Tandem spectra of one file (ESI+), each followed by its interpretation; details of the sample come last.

{"Spectrum": "F1", "PrecursorCharge": "1+", "PrecursorMz": 517.2396, "mzs": [95.0490,139.0725,151.0725,153.0881,165.0881,183.0987,195.0987,207.0285,215.1248,227.1247,453.1877,485.2139,517.2428], "intensities": [127,329,313,521,177,999,187,66,386,119,80,81,66], "assignment": ["C6H7O+","C6H12NaO2+","C7H12NaO2+","C7H14NaO2+","C8H14NaO2+","C8H16NaO3+","C9H16NaO3+","C10H7O5+","C9H20NaO4+","C10H20NaO4+","","C25H34NaO8+ (CH4O lost)","C26H38NaO9+ (precursor)"]}
Interpretation: Ion formula probably C26H38NaO9+. This ion alone may not settle the call. Confidence 0.66. Observed at 248 s.

{"Spectrum": "F2", "PrecursorCharge": "1+", "PrecursorMz": 557.3000, "mzs": [58.0654,67.0543,72.0807,81.0698,86.0963,95.0491,95.0854,107.0490,120.0807,133.0648,152.0704,164.1067,178.1225,215.1181,216.1208,233.1645,261.1598,285.1592,297.1442,303.1698,380.1850,392.1851,394.2003,395.1325,410.1595,429.1804,512.2422,557.3010], "intensities": [716,67,137,68,68,283,52,86,123,39,40,70,88,49,37,92,71,43,42,81,59,77,45,49,41,53,56,999], "assignment": ["C3H8N+","C5H7+","C4H10N+","C6H9+","C5H12N+","C6H7O+","C7H11+","C7H7O+","C8H10N+","C9H9O+","C8H10NO2+","C10H14NO+","C11H16NO+","C13H15N2O+","","C14H21N2O+","C15H21N2O2+","C17H21N2O2+","C14H21N2O5+","C17H23N2O3+","C23H26NO4+","C24H26NO4+","C24H28NO4+","","","C26H25N2O4+","C32H34NO5+ (C2H7N lost)","C34H41N2O5+ (precursor)"]}
Interpretation: Ion formula probably C34H41N2O5+. Confidence 0.60. Observed at 249 s.

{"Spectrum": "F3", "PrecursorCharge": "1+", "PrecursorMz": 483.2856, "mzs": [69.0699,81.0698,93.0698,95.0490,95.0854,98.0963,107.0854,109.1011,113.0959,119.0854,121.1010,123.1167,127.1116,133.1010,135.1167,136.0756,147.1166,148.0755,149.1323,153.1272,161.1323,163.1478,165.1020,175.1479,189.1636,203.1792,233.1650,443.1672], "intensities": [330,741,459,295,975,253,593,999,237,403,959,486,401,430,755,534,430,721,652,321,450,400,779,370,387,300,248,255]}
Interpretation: By mass alone: 165.1020 C9H13N2O+, 163.1478 C12H19+, 161.1323 C12H17+, 153.1272 C10H17O+, 149.1323 C11H17+, 147.1166 C11H15+, 136.0756 C8H10NO+, 135.1167 C10H15+, 133.1010 C10H13+, 127.1116 C8H15O+, 123.1167 C9H15+, 121.1010 C9H13+, 119.0854 C9H11+, 113.0959 C7H13O+, 109.1011 C8H13+, 107.0854 C8H11+, 98.0963 C6H12N+, 95.0854 C7H11+, 95.0490 C6H7O+, 93.0698 C7H9+, 81.0698 C6H9+, 69.0699 C5H9+. Ranked ion formulas (unconfirmed): C28H39N2O5+, score 0.09. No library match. Observed at 250 s.

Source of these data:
Study organism: Alternaria
Mass spectrometer: Q Exactive
This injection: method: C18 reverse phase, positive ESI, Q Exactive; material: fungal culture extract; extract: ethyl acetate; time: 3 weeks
Dataset: Chemical and Genetic Fungal Diversity
MassIVE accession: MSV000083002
